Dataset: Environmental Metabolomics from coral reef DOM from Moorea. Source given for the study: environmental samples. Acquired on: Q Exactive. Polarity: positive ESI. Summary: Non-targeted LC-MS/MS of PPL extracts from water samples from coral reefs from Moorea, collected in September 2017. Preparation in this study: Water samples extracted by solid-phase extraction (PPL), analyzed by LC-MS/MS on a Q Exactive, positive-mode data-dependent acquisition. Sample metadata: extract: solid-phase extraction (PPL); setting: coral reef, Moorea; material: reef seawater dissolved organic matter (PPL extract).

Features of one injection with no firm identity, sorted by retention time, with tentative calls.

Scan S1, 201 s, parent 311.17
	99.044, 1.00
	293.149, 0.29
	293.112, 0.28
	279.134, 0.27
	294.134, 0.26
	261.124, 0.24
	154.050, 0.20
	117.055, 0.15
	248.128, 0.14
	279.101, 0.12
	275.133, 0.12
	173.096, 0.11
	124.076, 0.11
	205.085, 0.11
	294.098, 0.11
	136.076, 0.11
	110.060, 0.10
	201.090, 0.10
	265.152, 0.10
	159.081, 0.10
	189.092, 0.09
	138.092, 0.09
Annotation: Low-mass fragments fit 154.050 C7H8NO3+, 138.092 C8H12NO+, 136.076 C8H10NO+, 124.076 C7H10NO+, 117.055 C5H9O3+, 110.060 C6H8NO+, 99.044 C5H7O2+.

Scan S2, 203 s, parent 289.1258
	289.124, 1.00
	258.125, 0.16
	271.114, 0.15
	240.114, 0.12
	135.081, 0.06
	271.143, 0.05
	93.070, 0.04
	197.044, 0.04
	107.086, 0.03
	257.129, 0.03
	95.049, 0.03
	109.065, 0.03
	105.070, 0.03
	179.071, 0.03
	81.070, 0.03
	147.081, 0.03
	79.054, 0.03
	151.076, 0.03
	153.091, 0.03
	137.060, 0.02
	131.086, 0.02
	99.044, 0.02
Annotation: Low-mass fragments fit 151.076 C9H11O2+, 137.060 C8H9O2+, 135.081 C9H11O+, 131.086 C10H11+, 109.065 C7H9O+, 107.086 C8H11+, 105.070 C8H9+, 99.044 C5H7O2+, 95.049 C6H7O+, 93.070 C7H9+, 81.070 C6H9+, 79.054 C6H7+.

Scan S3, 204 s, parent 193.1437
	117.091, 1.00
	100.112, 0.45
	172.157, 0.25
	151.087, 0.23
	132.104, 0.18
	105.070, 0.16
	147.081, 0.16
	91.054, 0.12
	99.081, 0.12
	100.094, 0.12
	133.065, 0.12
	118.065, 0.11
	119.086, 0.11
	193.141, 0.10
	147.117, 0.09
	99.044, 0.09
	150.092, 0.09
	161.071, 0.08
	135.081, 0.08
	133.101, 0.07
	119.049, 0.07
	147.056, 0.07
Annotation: Low-mass fragments fit 118.065 C8H8N+, 117.091 C6H13O2+, 100.112 C6H14N+.

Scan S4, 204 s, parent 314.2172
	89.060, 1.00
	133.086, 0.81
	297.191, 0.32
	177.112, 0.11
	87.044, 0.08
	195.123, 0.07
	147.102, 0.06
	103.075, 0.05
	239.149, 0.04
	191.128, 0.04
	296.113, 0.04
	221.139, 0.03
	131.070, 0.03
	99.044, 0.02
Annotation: Low-mass fragments fit 103.075 C5H11O2+, 89.060 C4H9O2+, 87.044 C4H7O2+.

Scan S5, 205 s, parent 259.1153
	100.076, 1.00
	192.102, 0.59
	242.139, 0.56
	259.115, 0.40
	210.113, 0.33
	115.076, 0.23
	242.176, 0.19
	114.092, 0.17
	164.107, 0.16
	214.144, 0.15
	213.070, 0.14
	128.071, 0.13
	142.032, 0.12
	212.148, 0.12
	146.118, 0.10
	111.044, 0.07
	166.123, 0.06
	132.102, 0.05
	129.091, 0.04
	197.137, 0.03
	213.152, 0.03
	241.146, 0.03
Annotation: Low-mass fragments fit 166.123 C10H16NO+, 164.107 C10H14NO+, 128.071 C6H10NO2+, 115.076 C6H11O2+, 114.092 C6H12NO+, 100.076 C5H10NO+.

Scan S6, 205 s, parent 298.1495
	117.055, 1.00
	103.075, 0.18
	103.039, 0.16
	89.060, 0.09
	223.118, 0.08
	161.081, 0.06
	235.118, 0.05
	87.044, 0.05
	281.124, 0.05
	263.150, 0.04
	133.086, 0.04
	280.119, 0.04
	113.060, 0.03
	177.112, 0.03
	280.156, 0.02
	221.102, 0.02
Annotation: Low-mass fragments fit 161.081 C7H13O4+, 117.055 C5H9O3+, 103.075 C5H11O2+, 103.039 C4H7O3+, 89.060 C4H9O2+.

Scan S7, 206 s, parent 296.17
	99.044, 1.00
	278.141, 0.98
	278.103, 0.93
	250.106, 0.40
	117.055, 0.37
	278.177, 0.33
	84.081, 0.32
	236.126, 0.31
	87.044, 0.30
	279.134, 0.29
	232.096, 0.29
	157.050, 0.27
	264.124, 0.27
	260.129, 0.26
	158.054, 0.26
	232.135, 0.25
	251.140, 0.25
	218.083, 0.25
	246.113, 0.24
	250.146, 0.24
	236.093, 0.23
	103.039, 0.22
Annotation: Low-mass fragments fit 117.055 C5H9O3+, 103.039 C4H7O3+, 87.044 C4H7O2+, 84.081 C5H10N+.

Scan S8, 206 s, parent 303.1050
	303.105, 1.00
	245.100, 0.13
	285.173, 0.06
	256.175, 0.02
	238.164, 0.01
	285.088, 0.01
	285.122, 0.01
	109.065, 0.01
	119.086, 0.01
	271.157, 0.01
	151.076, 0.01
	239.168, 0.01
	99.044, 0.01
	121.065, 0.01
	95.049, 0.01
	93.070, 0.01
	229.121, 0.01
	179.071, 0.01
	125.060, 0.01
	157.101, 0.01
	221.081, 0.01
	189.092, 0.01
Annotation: Low-mass fragments fit 151.076 C9H11O2+, 121.065 C8H9O+, 119.086 C9H11+, 109.065 C7H9O+, 99.044 C5H7O2+, 95.049 C6H7O+, 93.070 C7H9+.
